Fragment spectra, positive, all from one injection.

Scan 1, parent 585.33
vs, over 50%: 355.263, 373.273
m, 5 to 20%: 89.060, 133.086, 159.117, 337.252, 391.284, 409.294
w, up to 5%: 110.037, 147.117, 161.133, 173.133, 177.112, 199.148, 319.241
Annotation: By mass alone: 159.117 C12H15+, 133.086 C6H13O3+, 89.060 C4H9O2+. Elutes at 4.6 min.

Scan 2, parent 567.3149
vs, over 50%: 355.263, 373.273
s, 20 to 50%: 89.060, 133.086
m, 5 to 20%: 87.044, 159.117, 161.132, 177.112, 319.242, 337.252, 391.282, 513.284, 531.292
w, up to 5%: 80.055, 147.117, 221.138, 267.105, 496.325
Annotation: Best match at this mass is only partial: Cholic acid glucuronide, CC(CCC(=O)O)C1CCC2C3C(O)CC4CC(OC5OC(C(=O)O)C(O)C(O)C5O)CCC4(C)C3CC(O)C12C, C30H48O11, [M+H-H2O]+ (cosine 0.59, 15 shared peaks). By mass alone: 161.132 C12H17+, 159.117 C12H15+, 133.086 C6H13O3+, 89.060 C4H9O2+, 87.044 C4H7O2+. Often a marker: 133.086 (polyethylene glycol unit), 89.060 (polyethylene glycol unit); isomers are possible. Elutes at 4.6 min.

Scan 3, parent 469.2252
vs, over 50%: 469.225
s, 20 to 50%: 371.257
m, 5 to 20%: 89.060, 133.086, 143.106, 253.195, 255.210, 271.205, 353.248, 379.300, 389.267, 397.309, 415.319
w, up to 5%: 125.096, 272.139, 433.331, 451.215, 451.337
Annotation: By mass alone: 133.086 C6H13O3+, 125.096 C8H13O+, 89.060 C4H9O2+. Elutes at 4.6 min.

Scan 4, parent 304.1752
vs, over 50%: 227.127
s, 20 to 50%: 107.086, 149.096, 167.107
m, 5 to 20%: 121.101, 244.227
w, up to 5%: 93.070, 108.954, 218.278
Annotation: By mass alone: 121.101 C9H13+, 107.086 C8H11+. Elutes at 4.6 min.

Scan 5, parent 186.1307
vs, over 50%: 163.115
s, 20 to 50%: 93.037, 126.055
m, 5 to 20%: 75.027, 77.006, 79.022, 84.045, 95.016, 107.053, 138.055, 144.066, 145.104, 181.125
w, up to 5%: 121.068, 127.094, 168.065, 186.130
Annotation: Unassigned. Elutes at 4.6 min.

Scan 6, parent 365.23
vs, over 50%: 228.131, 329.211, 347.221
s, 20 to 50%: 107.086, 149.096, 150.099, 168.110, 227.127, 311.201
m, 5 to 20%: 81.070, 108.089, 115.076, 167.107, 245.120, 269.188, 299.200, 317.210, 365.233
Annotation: By mass alone: 115.076 C6H11O2+, 107.086 C8H11+, 81.070 C6H9+. Elutes at 4.7 min.

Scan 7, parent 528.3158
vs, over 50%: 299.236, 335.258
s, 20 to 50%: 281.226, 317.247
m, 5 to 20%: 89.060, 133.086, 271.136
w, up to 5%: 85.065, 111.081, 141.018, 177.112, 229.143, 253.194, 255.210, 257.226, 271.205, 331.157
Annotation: By mass alone: 133.086 C6H13O3+, 89.060 C4H9O2+. Elutes at 4.7 min.

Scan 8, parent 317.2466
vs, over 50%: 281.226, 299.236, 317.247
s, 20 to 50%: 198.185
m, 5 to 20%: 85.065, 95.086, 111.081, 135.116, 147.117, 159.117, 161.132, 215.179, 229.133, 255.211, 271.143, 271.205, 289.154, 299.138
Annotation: By mass alone: 161.132 C12H17+, 159.117 C12H15+, 147.117 C11H15+, 135.116 C10H15+, 111.081 C7H11O+, 95.086 C7H11+, 85.065 C5H9O+. Elutes at 4.7 min.

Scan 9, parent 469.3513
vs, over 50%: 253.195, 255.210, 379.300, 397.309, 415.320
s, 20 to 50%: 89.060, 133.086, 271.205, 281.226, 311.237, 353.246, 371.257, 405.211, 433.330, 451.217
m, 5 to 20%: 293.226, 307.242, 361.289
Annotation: By mass alone: 133.086 C6H13O3+, 89.060 C4H9O2+. Often a marker: 133.086 (polyethylene glycol unit), 89.060 (polyethylene glycol unit); isomers are possible. Elutes at 4.7 min.

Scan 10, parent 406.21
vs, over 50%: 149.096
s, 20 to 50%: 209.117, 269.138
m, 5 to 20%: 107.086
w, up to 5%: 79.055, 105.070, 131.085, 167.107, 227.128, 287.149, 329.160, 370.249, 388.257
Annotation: By mass alone: 149.096 C10H13O+, 107.086 C8H11+. Elutes at 4.7 min.

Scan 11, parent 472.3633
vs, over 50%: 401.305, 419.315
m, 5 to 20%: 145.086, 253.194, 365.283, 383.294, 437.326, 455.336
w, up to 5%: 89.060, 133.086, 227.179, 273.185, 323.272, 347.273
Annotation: By mass alone: 145.086 C7H13O3+. Elutes at 4.7 min.

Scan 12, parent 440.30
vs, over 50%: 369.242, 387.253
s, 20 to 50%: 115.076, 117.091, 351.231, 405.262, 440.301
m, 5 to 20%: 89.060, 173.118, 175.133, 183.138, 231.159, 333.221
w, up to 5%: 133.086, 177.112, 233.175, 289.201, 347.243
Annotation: By mass alone: 173.118 C9H17O3+, 117.091 C6H13O2+, 115.076 C6H11O2+, 89.060 C4H9O2+. Elutes at 4.8 min.

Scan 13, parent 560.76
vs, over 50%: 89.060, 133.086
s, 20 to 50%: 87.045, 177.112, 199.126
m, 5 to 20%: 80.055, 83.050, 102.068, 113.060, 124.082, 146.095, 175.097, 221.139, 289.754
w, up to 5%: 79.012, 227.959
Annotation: By mass alone: 133.086 C6H13O3+, 113.060 C6H9O2+, 89.060 C4H9O2+, 83.050 C5H7O+. Often a marker: 133.086 (polyethylene glycol unit), 89.060 (polyethylene glycol unit); isomers are possible. Elutes at 4.8 min.

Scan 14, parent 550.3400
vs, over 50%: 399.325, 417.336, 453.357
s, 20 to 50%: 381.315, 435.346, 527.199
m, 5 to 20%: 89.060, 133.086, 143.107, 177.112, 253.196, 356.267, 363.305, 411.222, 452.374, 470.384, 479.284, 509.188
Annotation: By mass alone: 143.107 C8H15O2+, 133.086 C6H13O3+, 89.060 C4H9O2+. Often a marker: 133.086 (polyethylene glycol unit), 89.060 (polyethylene glycol unit); isomers are possible. Elutes at 4.8 min.

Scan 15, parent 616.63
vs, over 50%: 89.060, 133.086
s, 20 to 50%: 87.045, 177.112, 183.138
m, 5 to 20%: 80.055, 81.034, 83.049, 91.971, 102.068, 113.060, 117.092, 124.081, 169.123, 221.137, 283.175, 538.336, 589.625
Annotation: By mass alone: 169.123 C10H17O2+, 133.086 C6H13O3+, 117.092 C6H13O2+, 113.060 C6H9O2+, 89.060 C4H9O2+, 87.045 C4H7O2+, 83.049 C5H7O+. Often a marker: 133.086 (polyethylene glycol unit), 89.060 (polyethylene glycol unit); isomers are possible. Elutes at 4.9 min.

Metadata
Sample origin: Homo sapiens
Acquired on: Q Exactive
Method: Q Exactive
Material: feces
Data set: AMG SeedGrant
